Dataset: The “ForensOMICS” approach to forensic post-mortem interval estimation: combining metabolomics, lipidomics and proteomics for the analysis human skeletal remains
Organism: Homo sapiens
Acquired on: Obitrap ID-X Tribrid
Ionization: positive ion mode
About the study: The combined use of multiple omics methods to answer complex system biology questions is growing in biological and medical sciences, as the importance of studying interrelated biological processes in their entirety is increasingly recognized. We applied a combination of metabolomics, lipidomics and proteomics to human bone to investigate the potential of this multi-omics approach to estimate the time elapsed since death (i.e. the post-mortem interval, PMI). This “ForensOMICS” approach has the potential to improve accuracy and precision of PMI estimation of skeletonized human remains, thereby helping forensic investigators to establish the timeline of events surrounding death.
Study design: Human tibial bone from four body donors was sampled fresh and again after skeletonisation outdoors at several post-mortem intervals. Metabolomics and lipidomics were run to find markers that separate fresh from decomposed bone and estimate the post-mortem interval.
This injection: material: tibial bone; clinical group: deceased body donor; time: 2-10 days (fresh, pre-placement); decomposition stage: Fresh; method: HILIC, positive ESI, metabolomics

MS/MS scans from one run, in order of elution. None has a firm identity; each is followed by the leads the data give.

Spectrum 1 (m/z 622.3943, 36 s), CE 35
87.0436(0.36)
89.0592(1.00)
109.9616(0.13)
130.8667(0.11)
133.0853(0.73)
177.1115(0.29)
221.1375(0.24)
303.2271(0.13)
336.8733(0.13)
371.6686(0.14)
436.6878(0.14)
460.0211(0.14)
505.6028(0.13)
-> Not annotated. The spectrum may be mixed.

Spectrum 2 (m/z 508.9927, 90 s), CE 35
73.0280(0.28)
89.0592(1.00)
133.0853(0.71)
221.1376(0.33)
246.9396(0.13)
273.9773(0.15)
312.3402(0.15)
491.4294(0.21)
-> Not annotated. The spectrum may be mixed.

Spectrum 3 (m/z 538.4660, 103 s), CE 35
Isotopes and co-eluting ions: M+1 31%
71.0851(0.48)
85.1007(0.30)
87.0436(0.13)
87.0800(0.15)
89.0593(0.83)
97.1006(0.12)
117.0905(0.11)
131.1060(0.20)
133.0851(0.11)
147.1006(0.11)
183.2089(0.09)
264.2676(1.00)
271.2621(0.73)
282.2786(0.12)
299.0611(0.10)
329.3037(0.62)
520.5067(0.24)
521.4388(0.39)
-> Ion formula probably C29H64NO7+. The call may need more than this one scan. (p = 0.68).
Assigned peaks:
  71.0851 C5H11+
  85.1007 C6H13+
  87.0436 C4H7O2+
  87.0800 C5H11O+
  97.1006 C7H13+
  117.0905 C6H13O2+
  131.1060 C7H15O2+
  147.1006 C7H15O3+
  183.2089 C13H27+
  264.2676 C18H34N+
  271.2621 C17H35O2+
  282.2786 C18H36NO+
  521.4388 C29H61O7+ (NH3 lost)

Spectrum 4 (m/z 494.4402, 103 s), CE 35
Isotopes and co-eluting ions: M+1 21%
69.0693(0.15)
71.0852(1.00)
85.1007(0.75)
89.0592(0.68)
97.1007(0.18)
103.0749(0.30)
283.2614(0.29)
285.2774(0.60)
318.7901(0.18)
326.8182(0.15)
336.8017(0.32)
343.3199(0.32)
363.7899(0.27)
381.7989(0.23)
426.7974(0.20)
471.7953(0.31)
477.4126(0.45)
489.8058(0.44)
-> Neutral losses: NH3 to 477.4126.

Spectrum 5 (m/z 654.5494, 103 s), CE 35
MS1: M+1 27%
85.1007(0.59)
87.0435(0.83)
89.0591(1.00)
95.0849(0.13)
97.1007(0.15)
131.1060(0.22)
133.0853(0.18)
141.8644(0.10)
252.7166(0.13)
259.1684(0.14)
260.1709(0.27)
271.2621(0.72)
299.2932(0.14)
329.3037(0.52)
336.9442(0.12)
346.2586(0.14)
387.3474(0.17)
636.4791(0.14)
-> Ion formula probably C35H76NO9+. The call may need more than this one scan. (p = 0.78).
Assigned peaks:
  85.1007 C6H13+
  87.0435 C4H7O2+
  95.0849 C7H11+
  97.1007 C7H13+
  131.1060 C7H15O2+
  259.1684 C17H23O2+
  271.2621 C17H35O2+
  299.2932 C19H39O2+
  329.3037 C20H41O3+

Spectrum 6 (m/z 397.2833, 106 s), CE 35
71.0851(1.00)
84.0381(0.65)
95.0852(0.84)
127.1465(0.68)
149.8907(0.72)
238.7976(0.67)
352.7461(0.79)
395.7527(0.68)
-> Ion formula probably C25H37N2O2+.

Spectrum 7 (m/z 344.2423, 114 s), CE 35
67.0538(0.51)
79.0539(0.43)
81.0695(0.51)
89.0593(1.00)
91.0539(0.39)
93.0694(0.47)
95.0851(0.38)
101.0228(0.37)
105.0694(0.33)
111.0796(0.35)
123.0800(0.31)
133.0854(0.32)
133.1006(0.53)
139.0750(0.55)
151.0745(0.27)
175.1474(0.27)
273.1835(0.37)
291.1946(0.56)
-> Ion formula probably C18H34NO5+. (p = 0.81) The spectrum may be mixed.
Assigned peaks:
  67.0538 C5H7+
  79.0539 C6H7+
  81.0695 C6H9+
  91.0539 C7H7+
  93.0694 C7H9+
  95.0851 C7H11+
  101.0228 C4H5O3+
  105.0694 C8H9+
  111.0796 C7H11O+
  123.0800 C8H11O+
  133.1006 C10H13+
  139.0750 C8H11O2+
  151.0745 C9H11O2+
  175.1474 C13H19+
  273.1835 C18H25O2+ (H9NO3 lost)
  291.1946 C18H27O3+ (2 H2O + NH3 lost)

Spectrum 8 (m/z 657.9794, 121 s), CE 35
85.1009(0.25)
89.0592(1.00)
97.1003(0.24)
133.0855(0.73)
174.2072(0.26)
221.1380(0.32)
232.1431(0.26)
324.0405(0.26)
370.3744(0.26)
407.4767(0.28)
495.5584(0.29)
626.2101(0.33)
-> Unassigned.

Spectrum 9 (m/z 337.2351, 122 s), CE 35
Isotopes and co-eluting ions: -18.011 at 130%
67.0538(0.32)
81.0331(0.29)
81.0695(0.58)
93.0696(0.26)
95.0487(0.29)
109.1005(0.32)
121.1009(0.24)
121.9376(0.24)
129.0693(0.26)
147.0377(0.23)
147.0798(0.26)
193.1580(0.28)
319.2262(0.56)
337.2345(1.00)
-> Composition C20H33O4+; not identified further. This scan alone may not settle the call. (p = 0.91).
Assigned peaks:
  67.0538 C5H7+
  81.0331 C5H5O+
  81.0695 C6H9+
  93.0696 C7H9+
  95.0487 C6H7O+
  109.1005 C8H13+
  121.1009 C9H13+
  129.0693 C10H9+
  147.0798 C10H11O+
  193.1580 C13H21O+
  337.2345 precursor

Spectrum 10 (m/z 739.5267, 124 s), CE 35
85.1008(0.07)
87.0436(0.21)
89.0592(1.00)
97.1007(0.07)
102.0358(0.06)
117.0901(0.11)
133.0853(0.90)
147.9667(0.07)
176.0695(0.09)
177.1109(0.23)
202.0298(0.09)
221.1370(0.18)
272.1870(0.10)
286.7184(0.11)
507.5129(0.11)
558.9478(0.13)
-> No confident match or formula.

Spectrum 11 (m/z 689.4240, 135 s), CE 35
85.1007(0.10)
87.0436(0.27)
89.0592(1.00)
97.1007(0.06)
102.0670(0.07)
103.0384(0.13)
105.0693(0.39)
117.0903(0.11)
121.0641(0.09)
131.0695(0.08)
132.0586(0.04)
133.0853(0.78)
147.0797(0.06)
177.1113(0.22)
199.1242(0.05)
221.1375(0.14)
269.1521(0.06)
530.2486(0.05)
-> Candidate ion formulas, none certain: C39H61O10+ (89% of fragment height). If right, neutral C39H60O10, [M+H]+. Assuming C39H61O10+: main product ions: 269.1521 C18H21O2+, 147.0797 C10H11O+, 131.0695 C6H11O3+, 121.0641 C8H9O+, 117.0903 C6H13O2+, 105.0693 C8H9+, 103.0384 C4H7O3+, 97.1007 C7H13+, 87.0436 C4H7O2+, 85.1007 C6H13+.

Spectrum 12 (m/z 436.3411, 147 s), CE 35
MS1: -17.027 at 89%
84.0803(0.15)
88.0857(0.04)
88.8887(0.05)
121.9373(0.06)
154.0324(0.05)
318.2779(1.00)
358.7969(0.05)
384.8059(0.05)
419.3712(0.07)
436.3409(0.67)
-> Ion formula probably C26H46NO4+. (p = 0.82).
Assigned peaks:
  84.0803 C5H10N+
  318.2779 C21H36NO+
  436.3409 precursor

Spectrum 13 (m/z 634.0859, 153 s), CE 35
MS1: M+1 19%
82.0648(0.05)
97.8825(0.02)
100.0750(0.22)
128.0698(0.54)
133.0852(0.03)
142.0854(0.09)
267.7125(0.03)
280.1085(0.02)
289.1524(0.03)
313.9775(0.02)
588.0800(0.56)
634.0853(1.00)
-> Neutral losses: CH2O2 to 588.0800.

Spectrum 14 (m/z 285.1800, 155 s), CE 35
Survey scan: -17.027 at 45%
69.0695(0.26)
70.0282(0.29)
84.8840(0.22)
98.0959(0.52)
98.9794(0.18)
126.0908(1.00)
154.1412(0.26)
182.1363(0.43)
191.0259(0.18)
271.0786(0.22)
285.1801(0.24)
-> Ion formula probably C14H25N2O4+. (p = 0.51).
Assigned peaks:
  69.0695 C5H9+
  70.0282 C3H4NO+
  98.0959 C6H12N+
  126.0908 C7H12NO+
  285.1801 precursor

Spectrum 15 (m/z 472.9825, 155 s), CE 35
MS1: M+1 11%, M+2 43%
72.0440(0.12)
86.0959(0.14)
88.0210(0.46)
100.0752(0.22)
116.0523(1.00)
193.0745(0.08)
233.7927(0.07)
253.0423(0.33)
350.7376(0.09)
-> Not annotated.

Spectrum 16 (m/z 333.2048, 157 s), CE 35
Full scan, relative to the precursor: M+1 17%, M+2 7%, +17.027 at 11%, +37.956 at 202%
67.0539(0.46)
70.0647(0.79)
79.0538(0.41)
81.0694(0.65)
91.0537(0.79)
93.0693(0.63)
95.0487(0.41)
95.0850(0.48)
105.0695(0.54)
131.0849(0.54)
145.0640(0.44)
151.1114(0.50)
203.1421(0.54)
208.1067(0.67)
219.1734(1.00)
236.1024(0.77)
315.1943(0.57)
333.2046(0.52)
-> Neutral losses: H2O to 315.1943.

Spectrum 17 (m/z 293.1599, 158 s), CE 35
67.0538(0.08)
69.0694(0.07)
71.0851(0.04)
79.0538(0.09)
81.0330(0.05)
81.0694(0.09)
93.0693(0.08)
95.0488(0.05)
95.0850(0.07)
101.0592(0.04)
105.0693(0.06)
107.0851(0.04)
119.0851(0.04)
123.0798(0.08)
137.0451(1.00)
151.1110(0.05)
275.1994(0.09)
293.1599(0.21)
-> Ion formula probably C14H21N4O3+. The call may need more than this one scan. (p = 0.84) The spectrum may be mixed.
Possible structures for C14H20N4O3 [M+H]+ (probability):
  25% N=C(N)NCC(O)CCNC(=O)C=Cc1ccc(O)cc1
  12% NC(N)=NCCC(O)CNC(=O)C=Cc1ccc(O)cc1
  63% none of these
Assigned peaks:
  67.0538 C5H7+
  69.0694 C5H9+
  79.0538 C6H7+
  81.0330 C5H5O+
  81.0694 C6H9+
  93.0693 C7H9+
  95.0488 C6H7O+
  95.0850 C7H11+
  105.0693 C8H9+
  123.0798 C8H11O+
  137.0451 C5H5N4O+
  151.1110 C10H15O+
  293.1599 precursor

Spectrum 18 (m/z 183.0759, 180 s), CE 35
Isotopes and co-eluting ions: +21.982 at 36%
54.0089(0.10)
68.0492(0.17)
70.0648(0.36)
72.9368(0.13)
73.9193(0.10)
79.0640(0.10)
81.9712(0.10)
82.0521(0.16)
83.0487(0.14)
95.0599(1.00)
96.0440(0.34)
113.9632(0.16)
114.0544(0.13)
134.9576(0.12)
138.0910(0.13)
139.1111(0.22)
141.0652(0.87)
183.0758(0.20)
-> C8H11N2O3+; most likely C8H10N2O3 as [M+H]+. No structure assigned. Class: Carboxylic acids and derivatives. (p = 0.72).
Assigned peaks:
  68.0492 C4H6N+
  70.0648 C4H8N+
  83.0487 C5H7O+
  95.0599 C5H7N2+ (C3H4O3 lost)
  96.0440 C5H6NO+ (C3H5NO2 lost)
  114.0544 C5H8NO2+ (C3H3NO lost)
  141.0652 C6H9N2O2+ (C2H2O lost)
  183.0758 precursor

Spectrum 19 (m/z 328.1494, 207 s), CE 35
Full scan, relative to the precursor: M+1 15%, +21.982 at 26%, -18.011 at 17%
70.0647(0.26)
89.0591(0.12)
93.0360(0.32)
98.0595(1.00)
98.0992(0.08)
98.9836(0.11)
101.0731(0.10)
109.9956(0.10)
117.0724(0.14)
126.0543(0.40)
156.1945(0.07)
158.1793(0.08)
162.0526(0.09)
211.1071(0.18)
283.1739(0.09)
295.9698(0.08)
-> No annotation.

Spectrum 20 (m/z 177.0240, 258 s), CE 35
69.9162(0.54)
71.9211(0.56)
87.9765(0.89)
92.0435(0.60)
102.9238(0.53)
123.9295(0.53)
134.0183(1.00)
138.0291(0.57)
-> Reads as inorganic or metal-containing ion. (p = 0.65)

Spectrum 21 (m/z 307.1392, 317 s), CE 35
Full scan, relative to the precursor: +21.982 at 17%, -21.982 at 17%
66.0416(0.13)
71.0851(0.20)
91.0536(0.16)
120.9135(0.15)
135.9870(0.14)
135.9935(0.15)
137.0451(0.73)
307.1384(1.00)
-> Ion formula probably C14H19N4O4+. This ion alone may not settle the call. (p = 0.78).
Assigned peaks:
  71.0851 C5H11+
  91.0536 C7H7+
  137.0451 C5H5N4O+
  307.1384 precursor

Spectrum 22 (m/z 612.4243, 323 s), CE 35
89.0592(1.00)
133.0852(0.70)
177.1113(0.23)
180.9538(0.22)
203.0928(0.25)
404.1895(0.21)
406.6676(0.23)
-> Not annotated. The spectrum may be mixed.

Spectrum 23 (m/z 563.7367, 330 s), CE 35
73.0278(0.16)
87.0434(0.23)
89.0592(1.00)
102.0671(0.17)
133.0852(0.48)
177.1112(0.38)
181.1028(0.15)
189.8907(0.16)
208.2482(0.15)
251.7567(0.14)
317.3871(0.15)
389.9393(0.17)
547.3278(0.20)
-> Unknown.

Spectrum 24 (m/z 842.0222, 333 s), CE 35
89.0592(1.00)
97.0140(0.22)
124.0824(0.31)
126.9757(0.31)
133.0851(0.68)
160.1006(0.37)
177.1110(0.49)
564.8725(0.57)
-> No annotation.

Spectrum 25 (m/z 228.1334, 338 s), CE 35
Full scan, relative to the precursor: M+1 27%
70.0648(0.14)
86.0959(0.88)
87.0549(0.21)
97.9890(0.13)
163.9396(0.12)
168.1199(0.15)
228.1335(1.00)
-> Ion formula probably C10H18N3O3+. This ion alone may not settle the call. (p = 0.89).
Assigned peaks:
  70.0648 C4H8N+
  86.0959 C5H12N+
  87.0549 C3H7N2O+
  228.1335 precursor
